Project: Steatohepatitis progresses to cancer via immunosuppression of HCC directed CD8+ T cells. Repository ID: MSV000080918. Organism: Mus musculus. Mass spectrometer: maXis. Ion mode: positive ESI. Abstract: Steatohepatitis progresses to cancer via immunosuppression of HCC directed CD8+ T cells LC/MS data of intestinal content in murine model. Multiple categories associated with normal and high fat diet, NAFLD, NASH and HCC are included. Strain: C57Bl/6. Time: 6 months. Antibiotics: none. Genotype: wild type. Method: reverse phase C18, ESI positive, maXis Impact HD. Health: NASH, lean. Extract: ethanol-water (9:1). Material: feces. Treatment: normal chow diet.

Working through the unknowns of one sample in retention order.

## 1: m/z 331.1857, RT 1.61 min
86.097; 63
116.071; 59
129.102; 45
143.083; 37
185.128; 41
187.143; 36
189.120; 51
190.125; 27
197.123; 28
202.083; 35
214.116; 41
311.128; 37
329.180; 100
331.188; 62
Mass differences fit C6H10O4 to 185.128. Low-mass fragments fit 116.071 C5H10NO2+, 86.097 C5H12N+. Often a marker: 86.097 (leucine or isoleucine immonium); isomers are possible.

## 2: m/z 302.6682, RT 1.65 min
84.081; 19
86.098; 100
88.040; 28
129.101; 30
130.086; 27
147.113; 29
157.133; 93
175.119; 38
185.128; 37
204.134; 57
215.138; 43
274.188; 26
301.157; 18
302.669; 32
Low-mass fragments fit 84.081 C5H10N+. Often a marker: 84.081 (lysine or pipecolate immonium); isomers are possible.

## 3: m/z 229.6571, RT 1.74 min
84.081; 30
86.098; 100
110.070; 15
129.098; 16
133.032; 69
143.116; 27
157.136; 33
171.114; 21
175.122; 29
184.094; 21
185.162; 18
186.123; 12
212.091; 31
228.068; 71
No confident match or formula.

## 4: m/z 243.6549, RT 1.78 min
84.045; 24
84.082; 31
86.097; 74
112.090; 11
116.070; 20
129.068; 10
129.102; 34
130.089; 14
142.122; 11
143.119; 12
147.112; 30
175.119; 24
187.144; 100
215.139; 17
No annotation.

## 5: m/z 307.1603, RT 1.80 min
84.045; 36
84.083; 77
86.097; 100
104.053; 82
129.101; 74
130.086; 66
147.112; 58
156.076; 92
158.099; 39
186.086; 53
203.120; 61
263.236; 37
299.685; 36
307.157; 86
Low-mass fragments fit 156.076 C6H10N3O2+, 147.112 C6H15N2O2+, 86.097 C5H12N+, 84.045 C4H6NO+. Often a marker: 86.097 (leucine or isoleucine immonium), 84.045 (glutamate or glutamine fragment); isomers are possible.

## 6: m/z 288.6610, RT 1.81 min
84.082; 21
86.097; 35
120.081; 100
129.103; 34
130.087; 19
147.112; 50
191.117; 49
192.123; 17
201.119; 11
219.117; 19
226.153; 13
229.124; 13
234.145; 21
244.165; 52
Low-mass fragments fit 86.097 C5H12N+. Often a marker: 86.097 (leucine or isoleucine immonium); isomers are possible.

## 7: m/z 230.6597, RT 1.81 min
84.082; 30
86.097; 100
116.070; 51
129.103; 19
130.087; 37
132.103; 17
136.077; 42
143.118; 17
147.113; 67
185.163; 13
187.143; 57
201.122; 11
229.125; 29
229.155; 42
No confident match or formula.

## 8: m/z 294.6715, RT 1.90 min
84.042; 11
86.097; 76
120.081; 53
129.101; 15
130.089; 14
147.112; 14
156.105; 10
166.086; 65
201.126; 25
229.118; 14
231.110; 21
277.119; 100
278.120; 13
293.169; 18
Low-mass fragments fit 86.097 C5H12N+. Often a marker: 86.097 (leucine or isoleucine immonium); isomers are possible.

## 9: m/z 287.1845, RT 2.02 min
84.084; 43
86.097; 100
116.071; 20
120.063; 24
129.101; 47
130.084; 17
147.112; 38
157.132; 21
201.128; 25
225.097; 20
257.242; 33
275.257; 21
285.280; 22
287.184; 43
Low-mass fragments fit 86.097 C5H12N+. Often a marker: 86.097 (leucine or isoleucine immonium); isomers are possible.

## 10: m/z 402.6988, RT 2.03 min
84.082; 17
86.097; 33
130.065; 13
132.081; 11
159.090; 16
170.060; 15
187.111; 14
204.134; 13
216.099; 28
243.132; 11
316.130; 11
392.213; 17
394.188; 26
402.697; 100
Low-mass fragments fit 132.081 C9H10N+, 130.065 C9H8N+, 86.097 C5H12N+. Often a marker: 130.065 (indole methylene), 86.097 (leucine or isoleucine immonium); isomers are possible.

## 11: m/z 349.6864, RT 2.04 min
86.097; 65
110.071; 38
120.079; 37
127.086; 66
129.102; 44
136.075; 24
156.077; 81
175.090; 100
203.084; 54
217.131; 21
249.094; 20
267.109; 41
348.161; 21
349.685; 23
Low-mass fragments fit 86.097 C5H12N+. Often a marker: 86.097 (leucine or isoleucine immonium); isomers are possible.

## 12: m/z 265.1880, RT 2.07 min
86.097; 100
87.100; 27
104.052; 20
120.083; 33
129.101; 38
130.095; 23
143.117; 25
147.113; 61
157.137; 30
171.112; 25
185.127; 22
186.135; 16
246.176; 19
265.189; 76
Low-mass fragments fit 86.097 C5H12N+. Often a marker: 86.097 (leucine or isoleucine immonium); isomers are possible.

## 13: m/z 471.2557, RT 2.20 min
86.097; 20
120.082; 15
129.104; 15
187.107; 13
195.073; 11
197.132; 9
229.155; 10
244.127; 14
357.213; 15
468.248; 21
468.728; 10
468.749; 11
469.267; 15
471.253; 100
Best ion formula, uncertain: C20H35N6O7+. The call may need more than this one scan.
Structure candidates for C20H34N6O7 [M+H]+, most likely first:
  CC(C)CC(NC(=O)C(CCC(N)=O)NC(=O)C1CCCN1C(=O)C(N)CC(N)=O)C(=O)O (in silico), p=0.06
  CCC(C)C(NC(=O)C(CCC(N)=O)NC(=O)C1CCCN1C(=O)C(N)CC(N)=O)C(=O)O (in silico), p=0.04
  not listed, p=0.90
Fragment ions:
  471.253 precursor
  357.213 C16H29N4O5+
  244.127 C8H16N6O3+•
  229.155 C11H21N2O3+
  197.132 C15H17+
  187.107 C8H15N2O3+
  86.097 C5H12N+

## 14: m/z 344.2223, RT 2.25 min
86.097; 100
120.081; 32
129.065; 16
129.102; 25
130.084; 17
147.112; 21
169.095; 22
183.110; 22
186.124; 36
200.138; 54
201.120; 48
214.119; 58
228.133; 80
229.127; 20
Best ion formula, uncertain: C21H30NO3+. The call may need more than this one scan. Much of the strong signal is not assigned to this ion.

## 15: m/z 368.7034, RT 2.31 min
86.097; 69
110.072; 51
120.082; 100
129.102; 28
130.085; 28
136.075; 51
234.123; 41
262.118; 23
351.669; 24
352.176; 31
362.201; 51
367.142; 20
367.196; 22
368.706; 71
Low-mass fragments fit 120.082 C8H10N+, 86.097 C5H12N+. Often a marker: 120.082 (phenylalanine immonium), 86.097 (leucine or isoleucine immonium); isomers are possible.

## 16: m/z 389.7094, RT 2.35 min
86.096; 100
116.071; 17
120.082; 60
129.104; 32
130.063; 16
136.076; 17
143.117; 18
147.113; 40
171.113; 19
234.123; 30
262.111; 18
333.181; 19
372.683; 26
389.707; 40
Mass differences fit NH3 to 372.683. Low-mass fragments fit 136.076 C8H10NO+, 116.071 C5H10NO2+, 86.096 C5H12N+. Often a marker: 136.076 (tyrosine immonium), 86.096 (leucine or isoleucine immonium); isomers are possible.

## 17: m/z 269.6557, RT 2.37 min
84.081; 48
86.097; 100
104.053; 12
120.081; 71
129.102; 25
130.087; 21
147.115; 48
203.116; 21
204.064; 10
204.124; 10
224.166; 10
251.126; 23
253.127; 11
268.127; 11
Unknown.

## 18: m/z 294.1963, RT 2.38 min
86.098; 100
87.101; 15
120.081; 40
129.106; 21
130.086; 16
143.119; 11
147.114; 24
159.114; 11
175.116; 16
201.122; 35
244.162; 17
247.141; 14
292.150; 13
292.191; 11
Low-mass fragments fit 120.081 C8H10N+. Often a marker: 120.081 (phenylalanine immonium); isomers are possible.

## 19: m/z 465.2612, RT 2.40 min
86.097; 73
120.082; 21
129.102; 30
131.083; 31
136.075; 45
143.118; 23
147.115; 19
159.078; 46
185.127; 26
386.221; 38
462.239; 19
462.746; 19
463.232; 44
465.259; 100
Low-mass fragments fit 143.118 C7H15N2O+, 129.102 C6H13N2O+, 86.097 C5H12N+. Often a marker: 86.097 (leucine or isoleucine immonium); isomers are possible.

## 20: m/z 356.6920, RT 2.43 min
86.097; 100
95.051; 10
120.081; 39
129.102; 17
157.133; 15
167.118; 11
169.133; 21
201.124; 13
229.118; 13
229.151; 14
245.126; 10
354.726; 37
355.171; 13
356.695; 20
Low-mass fragments fit 120.081 C8H10N+, 86.097 C5H12N+. Often a marker: 120.081 (phenylalanine immonium), 86.097 (leucine or isoleucine immonium); isomers are possible.

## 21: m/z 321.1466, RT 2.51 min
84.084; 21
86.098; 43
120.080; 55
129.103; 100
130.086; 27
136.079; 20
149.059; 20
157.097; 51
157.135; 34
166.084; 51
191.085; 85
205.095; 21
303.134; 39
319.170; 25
Low-mass fragments fit 129.103 C6H13N2O+, 120.080 C8H10N+. Often a marker: 120.080 (phenylalanine immonium); isomers are possible.

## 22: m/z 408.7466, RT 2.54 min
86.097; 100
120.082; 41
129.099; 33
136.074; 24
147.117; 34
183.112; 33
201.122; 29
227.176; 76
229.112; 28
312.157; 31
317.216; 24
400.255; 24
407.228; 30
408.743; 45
Low-mass fragments fit 147.117 C11H15+.

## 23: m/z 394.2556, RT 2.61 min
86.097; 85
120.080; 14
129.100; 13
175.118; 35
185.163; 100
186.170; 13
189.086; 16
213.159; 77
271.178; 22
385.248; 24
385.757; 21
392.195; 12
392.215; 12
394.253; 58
Low-mass fragments fit 120.080 C8H10N+, 86.097 C5H12N+. Often a marker: 86.097 (leucine or isoleucine immonium); isomers are possible.

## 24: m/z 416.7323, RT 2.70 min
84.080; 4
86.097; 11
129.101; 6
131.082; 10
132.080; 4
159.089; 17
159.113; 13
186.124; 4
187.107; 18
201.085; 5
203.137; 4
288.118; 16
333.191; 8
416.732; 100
Low-mass fragments fit 86.097 C5H12N+, 84.080 C5H10N+. Often a marker: 86.097 (leucine or isoleucine immonium), 84.080 (lysine or pipecolate immonium); isomers are possible.

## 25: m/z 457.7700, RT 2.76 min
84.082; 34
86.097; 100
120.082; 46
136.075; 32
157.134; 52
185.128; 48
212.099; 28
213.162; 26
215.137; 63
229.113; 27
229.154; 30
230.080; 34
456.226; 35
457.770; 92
Low-mass fragments fit 157.134 C8H17N2O+, 120.082 C8H10N+, 86.097 C5H12N+. Often a marker: 120.082 (phenylalanine immonium), 86.097 (leucine or isoleucine immonium); isomers are possible.

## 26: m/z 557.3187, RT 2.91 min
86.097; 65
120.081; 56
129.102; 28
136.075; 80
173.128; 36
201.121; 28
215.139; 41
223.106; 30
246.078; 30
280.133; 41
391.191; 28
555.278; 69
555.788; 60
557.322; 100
Low-mass fragments fit 120.081 C8H10N+, 86.097 C5H12N+. Often a marker: 120.081 (phenylalanine immonium), 86.097 (leucine or isoleucine immonium); isomers are possible.

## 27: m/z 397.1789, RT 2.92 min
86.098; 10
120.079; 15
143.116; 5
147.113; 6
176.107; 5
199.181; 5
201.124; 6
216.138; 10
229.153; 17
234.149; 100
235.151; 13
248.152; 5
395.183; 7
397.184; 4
Best ion formula, uncertain: C19H29N2O5S+.
Fragment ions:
  234.149 C14H20NO2+
  229.153 C11H21N2O3+
  216.138 C14H18NO+
  201.124 C9H17N2O3+
  199.181 C11H23N2O+
  176.107 C11H14NO+
  147.113 C6H15N2O2+

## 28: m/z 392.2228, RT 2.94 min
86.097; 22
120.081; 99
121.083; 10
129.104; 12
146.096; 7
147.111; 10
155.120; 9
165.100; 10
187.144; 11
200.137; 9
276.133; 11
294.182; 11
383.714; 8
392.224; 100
Low-mass fragments fit 146.096 C10H12N+, 120.081 C8H10N+, 86.097 C5H12N+. Often a marker: 120.081 (phenylalanine immonium), 86.097 (leucine or isoleucine immonium); isomers are possible.

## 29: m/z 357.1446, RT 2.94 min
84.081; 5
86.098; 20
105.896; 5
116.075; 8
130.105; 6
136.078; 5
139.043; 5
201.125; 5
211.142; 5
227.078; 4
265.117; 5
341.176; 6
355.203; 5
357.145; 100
Best ion formula, uncertain: C14H26N2NaO5S+. This ion alone may not settle the call.
